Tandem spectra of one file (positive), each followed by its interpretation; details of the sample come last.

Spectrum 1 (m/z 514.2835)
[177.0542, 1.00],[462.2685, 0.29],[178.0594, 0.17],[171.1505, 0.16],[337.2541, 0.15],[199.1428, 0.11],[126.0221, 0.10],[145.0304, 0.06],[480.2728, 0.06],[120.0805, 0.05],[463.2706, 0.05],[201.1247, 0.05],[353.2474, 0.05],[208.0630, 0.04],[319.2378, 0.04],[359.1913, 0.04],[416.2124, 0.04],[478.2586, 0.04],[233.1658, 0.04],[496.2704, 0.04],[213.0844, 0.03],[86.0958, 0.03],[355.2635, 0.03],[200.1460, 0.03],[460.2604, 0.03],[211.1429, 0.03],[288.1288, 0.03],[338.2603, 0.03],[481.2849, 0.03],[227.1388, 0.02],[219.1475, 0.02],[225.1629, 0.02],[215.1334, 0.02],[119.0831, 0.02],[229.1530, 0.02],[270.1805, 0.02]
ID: Ion formula C26H44NO7S+; adduct and structure open. Class: Steroids and steroid derivatives. A better scan would help confirm this. tR 4.3 min.
Assigned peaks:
m/z 353.2474 C24H33O2+
m/z 337.2541 C21H37OS+
m/z 208.0630 C7H14NO4S+
m/z 177.0542 C10H9O3+
m/z 126.0221 C2H8NO3S+
m/z 120.0805 C8H10N+

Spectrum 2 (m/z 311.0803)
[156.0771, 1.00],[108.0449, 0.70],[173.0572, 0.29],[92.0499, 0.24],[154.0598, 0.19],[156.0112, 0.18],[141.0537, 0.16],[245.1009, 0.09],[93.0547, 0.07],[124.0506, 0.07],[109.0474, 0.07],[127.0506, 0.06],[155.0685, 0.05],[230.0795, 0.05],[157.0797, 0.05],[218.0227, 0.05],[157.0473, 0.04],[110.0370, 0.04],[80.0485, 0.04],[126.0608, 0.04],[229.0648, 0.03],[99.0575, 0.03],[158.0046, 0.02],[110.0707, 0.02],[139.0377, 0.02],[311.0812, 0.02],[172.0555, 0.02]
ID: [M+H]+ of C12H14N4O4S, probably Sulfadimethoxine, COc1cc(NS(=O)(=O)c2ccc(N)cc2)nc(OC)n1. Class: Benzene and substituted derivatives. tR 4.3 min.
Ranked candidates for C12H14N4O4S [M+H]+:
Sulfadimethoxine, COc1cc(NS(=O)(=O)c2ccc(N)cc2)nc(OC)n1 78%
Sulfadoxine, COc1ncnc(NS(=O)(=O)c2ccc(N)cc2)c1OC 8%
sulphamoprine, COc1cc(OC)nc(NS(=O)(=O)c2ccc(N)cc2)n1 7%
something else 7%
Assigned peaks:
m/z 311.0812 precursor
m/z 218.0227 C6H8N3O4S+ (piece *S(=O)(=O)Nc1cc(OC)nc(OC)n1)
m/z 173.0572 C9H7N3O+•
m/z 156.0771 C6H10N3O2+ (piece *Nc1cc(OC)nc(OC)n1)
m/z 156.0112 C6H6NO2S+ (piece *S(=O)(=O)c1ccc(N)cc1)
m/z 141.0537 C7H9O3+
m/z 127.0506 C5H7N2O2+
m/z 124.0506 C5H6N3O+
m/z 108.0449 C6H6NO+
m/z 92.0499 C6H6N+ (piece *c1ccc(N)cc1)
m/z 80.0485 C5H6N+

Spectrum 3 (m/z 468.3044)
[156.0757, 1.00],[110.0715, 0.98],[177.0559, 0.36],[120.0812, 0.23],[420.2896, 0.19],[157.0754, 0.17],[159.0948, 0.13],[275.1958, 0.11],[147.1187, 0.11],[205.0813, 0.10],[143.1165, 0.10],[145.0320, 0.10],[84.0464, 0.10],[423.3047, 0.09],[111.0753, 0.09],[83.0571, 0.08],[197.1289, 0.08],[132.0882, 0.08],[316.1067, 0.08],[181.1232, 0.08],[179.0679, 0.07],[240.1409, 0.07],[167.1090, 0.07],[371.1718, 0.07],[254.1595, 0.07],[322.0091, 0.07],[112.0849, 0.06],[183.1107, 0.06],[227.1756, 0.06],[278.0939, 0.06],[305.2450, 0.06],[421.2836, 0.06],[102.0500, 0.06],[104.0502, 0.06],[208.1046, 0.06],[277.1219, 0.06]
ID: C24H42N3O6+; most likely C24H41N3O6 as [M+H]+. No structure assigned. A better scan would help confirm this. tR 4.3 min.
Assigned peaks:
m/z 275.1958 C13H27N2O4+
m/z 254.1595 C10H24NO6+
m/z 227.1756 C12H23N2O2+
m/z 205.0813 C7H13N2O5+
m/z 197.1289 C10H17N2O2+
m/z 157.0754 C10H9N2+
m/z 156.0757 C6H10N3O2+
m/z 120.0812 C8H10N+
m/z 110.0715 C5H8N3+
m/z 104.0502 C7H6N+

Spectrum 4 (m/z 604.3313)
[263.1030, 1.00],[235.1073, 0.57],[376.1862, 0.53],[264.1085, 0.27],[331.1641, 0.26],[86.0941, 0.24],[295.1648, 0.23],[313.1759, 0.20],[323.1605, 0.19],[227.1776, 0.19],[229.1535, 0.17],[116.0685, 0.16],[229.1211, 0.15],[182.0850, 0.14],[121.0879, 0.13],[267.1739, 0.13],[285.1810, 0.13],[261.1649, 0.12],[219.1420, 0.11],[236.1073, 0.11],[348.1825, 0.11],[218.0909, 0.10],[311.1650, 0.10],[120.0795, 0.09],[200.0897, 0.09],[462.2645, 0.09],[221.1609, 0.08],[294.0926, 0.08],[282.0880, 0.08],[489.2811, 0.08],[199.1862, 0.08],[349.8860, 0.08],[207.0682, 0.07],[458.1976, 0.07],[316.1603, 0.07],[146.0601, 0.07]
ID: Tentative composition C30H46N5O8+. tR 4.2 min.
Ranked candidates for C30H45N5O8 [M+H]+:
CC(C)CC(N)C(=O)N1CCCC1C(=O)NC(CC(=O)O)C(=O)NC(CC(C)C)C(=O)NC(Cc1ccccc1)C(=O)O 7%
CCC(C)C(N)C(=O)NC(CC(=O)O)C(=O)NC(Cc1ccccc1)C(=O)N1CCCC1C(=O)NC(CC(C)C)C(=O)O (in silico) 4%
something else 89%
Assigned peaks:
m/z 376.1862 C19H26N3O5+
m/z 348.1825 C22H24N2O2+•
m/z 331.1641 C18H23N2O4+
m/z 323.1605 C16H23N2O5+
m/z 316.1603 C12H22N5O5+
m/z 313.1759 C15H25N2O5+
m/z 311.1650 C20H23O3+
m/z 295.1648 C15H23N2O4+
m/z 285.1810 C14H25N2O4+
m/z 267.1739 C19H23O+
m/z 263.1030 C13H15N2O4+
m/z 261.1649 C20H21+
m/z 236.1073 C16H14NO+
m/z 235.1073 C12H15N2O3+
m/z 229.1535 C11H21N2O3+
m/z 229.1211 C15H17O2+
m/z 221.1609 C8H21N4O3+
m/z 218.0909 C11H12N3O2+
m/z 146.0601 C9H8NO+
m/z 121.0879 C8H11N+•

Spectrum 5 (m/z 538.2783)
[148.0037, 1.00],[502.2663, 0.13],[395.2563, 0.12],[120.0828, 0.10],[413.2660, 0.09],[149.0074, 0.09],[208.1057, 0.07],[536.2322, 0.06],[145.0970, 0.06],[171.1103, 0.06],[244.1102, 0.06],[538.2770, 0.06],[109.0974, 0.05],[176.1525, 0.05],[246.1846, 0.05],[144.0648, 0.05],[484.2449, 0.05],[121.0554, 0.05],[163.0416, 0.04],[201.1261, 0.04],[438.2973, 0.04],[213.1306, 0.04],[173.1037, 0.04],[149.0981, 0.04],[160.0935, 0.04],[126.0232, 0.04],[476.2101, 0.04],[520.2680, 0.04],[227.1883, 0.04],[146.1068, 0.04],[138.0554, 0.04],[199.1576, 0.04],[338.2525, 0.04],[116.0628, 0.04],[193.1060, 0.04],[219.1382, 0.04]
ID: [M+Na]+ of C26H45NO7S; a weak lead is Taurocholic acid, CC(CCC(=O)NCCS(=O)(=O)O)C1CCC2C3C(O)CC4CC(O)CCC4(C)C3CC(O)C12C or something close to it. Class: Steroids and steroid derivatives. tR 4.2 min.
Ranked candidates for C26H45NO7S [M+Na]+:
taurohyocholic acid, CC(CCC(=O)NCCS(=O)(=O)O)C1CCC2C3C(O)C(O)C4CC(O)CCC4(C)C3CCC12C 7%
CC(CCC(=O)NCCS(=O)(=O)O)C1CCC2C3(O)CCC4CC(O)CCC4(C)C3CC(O)C12C 5%
Taurocholic acid, CC(CCC(=O)NCCS(=O)(=O)O)C1CCC2C3C(O)CC4CC(O)CCC4(C)C3CC(O)C12C 5%
CC(CCC(=O)NCCS(=O)(=O)O)C1CCC2C3C(O)CC4CC(O)CCC4(C)C3C(O)CC12C 4%
something else 79%
Assigned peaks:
m/z 538.2770 precursor
m/z 413.2660 C24H38NaO4+
m/z 246.1846 C16H24NO+
m/z 213.1306 C12H21OS+
m/z 201.1261 C14H17O+
m/z 163.0416 C6H11O3S+
m/z 144.0648 C6H10NO3+

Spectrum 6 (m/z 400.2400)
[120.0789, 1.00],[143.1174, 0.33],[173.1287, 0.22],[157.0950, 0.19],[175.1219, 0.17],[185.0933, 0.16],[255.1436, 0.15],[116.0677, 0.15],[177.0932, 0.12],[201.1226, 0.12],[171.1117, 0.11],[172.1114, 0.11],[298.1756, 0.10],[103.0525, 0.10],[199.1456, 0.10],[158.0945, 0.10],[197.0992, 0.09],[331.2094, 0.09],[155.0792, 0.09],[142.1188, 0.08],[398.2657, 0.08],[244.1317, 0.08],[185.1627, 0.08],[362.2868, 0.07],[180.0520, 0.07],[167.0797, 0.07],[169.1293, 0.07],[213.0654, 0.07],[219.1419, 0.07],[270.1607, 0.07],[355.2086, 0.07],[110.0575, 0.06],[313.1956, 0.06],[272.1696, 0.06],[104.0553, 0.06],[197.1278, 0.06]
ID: Small ions: 172.1114 C12H14N+. tR 4.3 min.

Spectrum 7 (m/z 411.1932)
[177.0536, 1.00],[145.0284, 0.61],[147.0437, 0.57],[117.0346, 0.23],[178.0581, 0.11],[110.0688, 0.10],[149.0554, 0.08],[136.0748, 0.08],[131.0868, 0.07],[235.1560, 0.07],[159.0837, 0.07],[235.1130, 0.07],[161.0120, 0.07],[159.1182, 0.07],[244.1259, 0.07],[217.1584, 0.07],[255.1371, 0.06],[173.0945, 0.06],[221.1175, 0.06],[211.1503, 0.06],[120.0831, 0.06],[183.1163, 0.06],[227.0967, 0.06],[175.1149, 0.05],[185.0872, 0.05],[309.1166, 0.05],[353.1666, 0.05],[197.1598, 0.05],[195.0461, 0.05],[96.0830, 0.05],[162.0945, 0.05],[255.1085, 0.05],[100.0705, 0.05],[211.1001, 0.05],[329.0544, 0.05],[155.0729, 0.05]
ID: Tentative composition C20H31N2O5S+. Class: Cinnamic acids and derivatives. tR 4.2 min.
Assigned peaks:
m/z 309.1166 C16H21O4S+
m/z 221.1175 C13H17O3+
m/z 217.1584 C15H21O+
m/z 211.1503 C13H23S+
m/z 211.1001 C8H19O4S+
m/z 195.0461 C10H11O2S+
m/z 183.1163 C14H15+
m/z 177.0536 C10H9O3+
m/z 175.1149 C9H19OS+
m/z 162.0945 C7H16NOS+
m/z 159.0837 C8H15OS+
m/z 149.0554 C4H9N2O4+
m/z 147.0437 C9H7O2+
m/z 145.0284 C9H5O2+
m/z 136.0748 C8H10NO+
m/z 120.0831 C5H14NS+

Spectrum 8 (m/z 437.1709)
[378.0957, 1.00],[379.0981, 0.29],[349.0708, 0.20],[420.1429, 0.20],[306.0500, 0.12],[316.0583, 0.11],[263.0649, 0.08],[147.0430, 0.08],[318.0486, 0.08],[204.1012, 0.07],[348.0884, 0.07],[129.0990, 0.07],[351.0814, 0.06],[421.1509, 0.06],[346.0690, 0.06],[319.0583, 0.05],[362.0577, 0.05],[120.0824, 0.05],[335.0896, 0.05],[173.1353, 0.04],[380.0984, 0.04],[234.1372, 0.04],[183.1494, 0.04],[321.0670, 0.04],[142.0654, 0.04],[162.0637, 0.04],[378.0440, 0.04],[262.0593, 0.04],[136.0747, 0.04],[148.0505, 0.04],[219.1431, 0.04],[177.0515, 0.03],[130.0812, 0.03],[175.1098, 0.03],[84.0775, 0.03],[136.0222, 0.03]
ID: Ranked ion formulas (unconfirmed): C24H25N2O6+ (56% of fragment height). tR 4.1 min.

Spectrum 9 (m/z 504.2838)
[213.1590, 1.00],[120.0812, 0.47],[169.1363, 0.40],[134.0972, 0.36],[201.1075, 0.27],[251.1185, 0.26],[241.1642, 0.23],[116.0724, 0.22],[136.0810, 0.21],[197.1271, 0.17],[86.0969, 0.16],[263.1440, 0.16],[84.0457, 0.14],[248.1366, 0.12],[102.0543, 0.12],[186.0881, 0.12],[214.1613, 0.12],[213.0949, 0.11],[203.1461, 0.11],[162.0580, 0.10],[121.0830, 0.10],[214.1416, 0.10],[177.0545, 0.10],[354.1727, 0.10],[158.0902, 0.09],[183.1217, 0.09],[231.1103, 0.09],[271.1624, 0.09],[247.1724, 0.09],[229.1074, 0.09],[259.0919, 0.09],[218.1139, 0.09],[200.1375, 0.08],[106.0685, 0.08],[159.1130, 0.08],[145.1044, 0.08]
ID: Small ions: 120.0812 C8H10N+, 102.0543 C4H8NO2+, 86.0969 C5H12N+. tR 4.2 min.

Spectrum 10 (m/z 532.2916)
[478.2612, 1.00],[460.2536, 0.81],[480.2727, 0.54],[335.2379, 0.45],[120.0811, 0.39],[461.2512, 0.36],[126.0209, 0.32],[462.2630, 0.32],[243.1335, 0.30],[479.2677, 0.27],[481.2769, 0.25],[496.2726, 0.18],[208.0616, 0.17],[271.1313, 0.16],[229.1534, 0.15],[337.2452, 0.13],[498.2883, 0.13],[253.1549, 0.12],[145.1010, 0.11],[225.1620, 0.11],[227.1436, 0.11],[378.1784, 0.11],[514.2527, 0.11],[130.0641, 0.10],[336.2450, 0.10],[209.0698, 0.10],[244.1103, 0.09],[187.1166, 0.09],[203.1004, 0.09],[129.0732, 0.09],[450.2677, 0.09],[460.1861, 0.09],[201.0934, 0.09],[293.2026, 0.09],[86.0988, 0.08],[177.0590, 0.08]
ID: C26H46NO8S+; most likely C26H45NO8S as [M+H]+. No structure assigned. Class: Steroids and steroid derivatives. tR 4.2 min.
Ranked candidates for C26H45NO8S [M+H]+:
CC(CCC(=O)NCCS(=O)(=O)O)C1CCC2(O)C3C(O)CC4CC(O)CC(O)C4(C)C3CCC12C 11%
CC(CCC(=O)NCCS(=O)(=O)O)C1CCC2C3C(O)CC4C(O)C(O)CCC4(C)C3CC(O)C12C 8%
CC(CCC(=O)NCCS(=O)(=O)O)C1CCC2C3C(O)C(O)C4CC(O)CCC4(C)C3CC(O)C12C (in silico) 6%
something else 75%
Assigned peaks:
m/z 496.2726 C26H42NO6S+ (2 H2O lost)
m/z 479.2677 C23H43O8S+ (C3H3N lost)
m/z 478.2612 C26H40NO5S+ (3 H2O lost)
m/z 460.2536 C26H38NO4S+ (H8O4 lost)
m/z 450.2677 C25H40NO4S+ (CH6O4 lost)
m/z 336.2450 C24H32O+•
m/z 271.1313 C17H19O3+
m/z 227.1436 C16H19O+
m/z 201.0934 C10H17O2S+
m/z 145.1010 C11H13+
m/z 130.0641 C9H8N+
m/z 129.0732 C7H13S+
m/z 126.0209 C2H8NO3S+
m/z 120.0811 C8H10N+

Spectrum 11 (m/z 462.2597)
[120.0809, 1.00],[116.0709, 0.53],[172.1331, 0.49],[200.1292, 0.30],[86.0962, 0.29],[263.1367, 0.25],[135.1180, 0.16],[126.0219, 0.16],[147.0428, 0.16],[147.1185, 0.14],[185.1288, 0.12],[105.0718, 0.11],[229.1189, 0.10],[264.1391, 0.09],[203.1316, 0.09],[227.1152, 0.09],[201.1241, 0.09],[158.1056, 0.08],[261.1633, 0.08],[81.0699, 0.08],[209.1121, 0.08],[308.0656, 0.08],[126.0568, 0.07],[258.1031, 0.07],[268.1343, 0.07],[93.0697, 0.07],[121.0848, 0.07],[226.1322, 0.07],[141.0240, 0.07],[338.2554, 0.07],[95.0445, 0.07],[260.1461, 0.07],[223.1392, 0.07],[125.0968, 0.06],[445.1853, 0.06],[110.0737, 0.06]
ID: Tentative composition C24H36N3O6+. tR 4.2 min.
Ranked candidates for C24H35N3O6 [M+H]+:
CC(C)CC(NC(=O)CC(C)O)C(=O)NC(Cc1ccccc1)C(=O)N1CCCC1C(=O)O (in silico) 10%
something else 90%
Assigned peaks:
m/z 268.1343 C17H18NO2+
m/z 229.1189 C10H17N2O4+
m/z 209.1121 C7H17N2O5+
m/z 201.1241 C9H17N2O3+
m/z 185.1288 C9H17N2O2+
m/z 172.1331 C9H18NO2+
m/z 147.0428 C7H5N3O+•
m/z 125.0968 C8H13O+
m/z 120.0809 C8H10N+
m/z 116.0709 C5H10NO2+
m/z 93.0697 C7H9+
m/z 86.0962 C5H12N+
m/z 81.0699 C6H9+

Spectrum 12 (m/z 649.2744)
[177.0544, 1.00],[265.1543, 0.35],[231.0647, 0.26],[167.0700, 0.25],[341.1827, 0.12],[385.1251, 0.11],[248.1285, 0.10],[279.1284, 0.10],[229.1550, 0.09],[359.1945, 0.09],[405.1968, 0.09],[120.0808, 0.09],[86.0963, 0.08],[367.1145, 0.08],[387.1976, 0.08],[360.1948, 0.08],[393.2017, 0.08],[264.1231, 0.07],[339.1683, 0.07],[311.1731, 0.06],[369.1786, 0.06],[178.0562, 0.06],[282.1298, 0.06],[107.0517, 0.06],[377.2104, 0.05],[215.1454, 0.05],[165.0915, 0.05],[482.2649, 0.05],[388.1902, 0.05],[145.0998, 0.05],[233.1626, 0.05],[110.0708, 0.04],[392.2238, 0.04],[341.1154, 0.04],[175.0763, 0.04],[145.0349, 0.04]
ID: C35H41N2O10+; most likely C35H40N2O10 as [M+H]+. No structure assigned. A better scan would help confirm this. tR 4.3 min.
Assigned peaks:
m/z 405.1968 C28H25N2O+
m/z 393.2017 C20H29N2O6+
m/z 388.1902 C25H26NO3+
m/z 385.1251 C16H21N2O9+
m/z 377.2104 C25H29O3+
m/z 369.1786 C21H25N2O4+
m/z 367.1145 C16H19N2O8+
m/z 360.1948 C24H26NO2+
m/z 359.1945 C20H27N2O4+
m/z 341.1827 C17H27NO6+•
m/z 341.1154 C23H17O3+
m/z 339.1683 C20H23N2O3+
m/z 265.1543 C14H21N2O3+
m/z 264.1231 C14H18NO4+
m/z 248.1285 C14H18NO3+
m/z 231.0647 C13H11O4+
m/z 229.1550 C11H21N2O3+
m/z 177.0544 C10H9O3+
m/z 167.0700 C9H11O3+
m/z 165.0915 C10H13O2+
m/z 120.0808 C8H10N+
m/z 86.0963 C5H12N+

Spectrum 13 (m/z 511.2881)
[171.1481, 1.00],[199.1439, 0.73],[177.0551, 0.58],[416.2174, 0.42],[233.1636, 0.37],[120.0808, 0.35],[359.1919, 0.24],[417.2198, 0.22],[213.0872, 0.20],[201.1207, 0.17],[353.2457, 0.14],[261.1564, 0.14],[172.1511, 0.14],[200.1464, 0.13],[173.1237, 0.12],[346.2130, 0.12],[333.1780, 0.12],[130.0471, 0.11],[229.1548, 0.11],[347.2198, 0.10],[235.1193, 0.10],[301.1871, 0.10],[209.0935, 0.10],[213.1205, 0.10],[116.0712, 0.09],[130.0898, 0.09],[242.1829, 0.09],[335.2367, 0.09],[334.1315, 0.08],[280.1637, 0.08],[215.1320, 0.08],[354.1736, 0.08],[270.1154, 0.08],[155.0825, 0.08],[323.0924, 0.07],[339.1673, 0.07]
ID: Tentative composition C26H40N4NaO5+. Another ion of the same compound would help confirm this. tR 4.3 min.
Assigned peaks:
m/z 359.1919 C18H28N2NaO4+
m/z 335.2367 C24H31O+
m/z 333.1780 C16H26N2NaO4+
m/z 242.1829 C10H25N3NaO2+
m/z 233.1636 C14H21N2O+
m/z 213.1205 C8H18N2NaO3+
m/z 209.0935 C13H14NaO+
m/z 201.1207 C7H18N2NaO3+
m/z 199.1439 C10H19N2O2+
m/z 177.0551 C10H9O3+
m/z 171.1481 C9H19N2O+
m/z 130.0471 C3H9NNaO3+
m/z 120.0808 C8H10N+
m/z 116.0712 C5H10NO2+

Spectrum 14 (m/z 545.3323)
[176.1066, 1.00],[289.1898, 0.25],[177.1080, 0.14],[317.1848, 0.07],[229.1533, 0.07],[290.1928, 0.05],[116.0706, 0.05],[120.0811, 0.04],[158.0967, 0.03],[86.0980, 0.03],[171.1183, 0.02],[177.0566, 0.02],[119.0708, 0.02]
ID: C29H45N4O6+; most likely C29H44N4O6 as [M+H]+. No structure assigned. tR 4.4 min.
Assigned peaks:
m/z 317.1848 C18H25N2O3+
m/z 289.1898 C17H25N2O2+
m/z 229.1533 C11H21N2O3+
m/z 176.1066 C11H14NO+
m/z 120.0811 C8H10N+
m/z 116.0706 C5H10NO2+

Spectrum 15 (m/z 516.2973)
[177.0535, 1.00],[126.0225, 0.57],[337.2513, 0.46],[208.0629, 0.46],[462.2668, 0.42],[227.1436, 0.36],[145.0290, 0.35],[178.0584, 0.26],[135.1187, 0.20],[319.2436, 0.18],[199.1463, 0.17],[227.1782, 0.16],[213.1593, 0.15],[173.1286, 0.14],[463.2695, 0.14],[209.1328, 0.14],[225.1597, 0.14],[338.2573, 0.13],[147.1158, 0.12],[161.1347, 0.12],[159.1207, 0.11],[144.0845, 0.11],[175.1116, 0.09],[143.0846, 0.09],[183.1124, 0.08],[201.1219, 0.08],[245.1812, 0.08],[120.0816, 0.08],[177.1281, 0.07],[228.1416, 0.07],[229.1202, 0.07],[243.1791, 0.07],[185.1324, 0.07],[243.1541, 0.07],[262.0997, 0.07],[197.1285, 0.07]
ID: Likely taurohyocholic acid, CC(CCC(=O)NCCS(=O)(=O)O)C1CCC2C3C(O)C(O)C4CC(O)CCC4(C)C3CCC12C or a close isomer (C26H45NO7S, [M+H]+). Class: Steroids and steroid derivatives. tR 4.3 min.
Ranked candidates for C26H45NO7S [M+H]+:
taurohyocholic acid, CC(CCC(=O)NCCS(=O)(=O)O)C1CCC2C3C(O)C(O)C4CC(O)CCC4(C)C3CCC12C 35%
CC(CCC(=O)NCCS(=O)(=O)O)C1CCC2C3(O)CCC4CC(O)CCC4(C)C3CC(O)C12C 15%
something else 50%
Assigned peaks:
m/z 462.2668 C26H40NO4S+ (3 H2O lost)
m/z 337.2513 C24H33O+
m/z 319.2436 C21H35S+
m/z 228.1416 C12H22NOS+
m/z 227.1782 C17H23+
m/z 227.1436 C16H19O+
m/z 209.1328 C16H17+
m/z 208.0629 C7H14NO4S+
m/z 185.1324 C14H17+
m/z 177.1281 C12H17O+
m/z 177.0535 C10H9O3+
m/z 175.1116 C12H15O+
m/z 161.1347 C9H21S+
m/z 159.1207 C9H19S+
m/z 147.1158 C11H15+
m/z 145.0290 C9H5O2+
m/z 144.0845 C7H14NS+
m/z 143.0846 C11H11+
m/z 126.0225 C2H8NO3S+
m/z 120.0816 C8H10N+

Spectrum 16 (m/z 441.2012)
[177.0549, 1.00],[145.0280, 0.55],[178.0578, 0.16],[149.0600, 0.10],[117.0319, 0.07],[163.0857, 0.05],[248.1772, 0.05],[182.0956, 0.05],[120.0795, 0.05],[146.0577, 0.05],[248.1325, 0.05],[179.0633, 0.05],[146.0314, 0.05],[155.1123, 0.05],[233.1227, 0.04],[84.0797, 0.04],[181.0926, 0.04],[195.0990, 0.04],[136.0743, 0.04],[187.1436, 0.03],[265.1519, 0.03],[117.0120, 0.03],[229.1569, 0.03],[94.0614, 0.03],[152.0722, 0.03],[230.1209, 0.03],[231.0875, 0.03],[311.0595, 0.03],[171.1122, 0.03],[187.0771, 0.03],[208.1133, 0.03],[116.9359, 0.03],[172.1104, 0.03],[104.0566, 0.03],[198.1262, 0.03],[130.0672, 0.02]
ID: [M+H]+ of C24H28N2O6, probably Diferuloyl putrescine, COc1cc(C=CC(=O)NCCCCNC(=O)C=Cc2ccc(O)c(OC)c2)ccc1O. Class: Cinnamic acids and derivatives. tR 4.3 min.
Ranked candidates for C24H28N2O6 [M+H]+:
Diferuloyl putrescine, COc1cc(C=CC(=O)NCCCCNC(=O)C=Cc2ccc(O)c(OC)c2)ccc1O 80%
something else 20%
Assigned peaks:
m/z 182.0956 C13H12N+
m/z 177.0549 C10H9O3+ feruloyl acylium
m/z 163.0857 C9H11N2O+
m/z 149.0600 C9H9O2+ (piece *C=Cc1ccc(O)c(OC)c1)
m/z 145.0280 C9H5O2+
m/z 84.0797 C5H10N+

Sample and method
Sample origin: Mus musculus
Instrument: maXis
Preparation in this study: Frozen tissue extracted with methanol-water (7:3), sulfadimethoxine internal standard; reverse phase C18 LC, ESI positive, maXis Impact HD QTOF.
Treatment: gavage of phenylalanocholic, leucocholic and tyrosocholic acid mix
Material: caecum
Health: healthy
Method: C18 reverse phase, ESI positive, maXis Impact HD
Extract: methanol-water (7:3)
Background: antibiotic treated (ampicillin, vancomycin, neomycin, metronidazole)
Data set: Antibiotic Mice All Tissue
Repository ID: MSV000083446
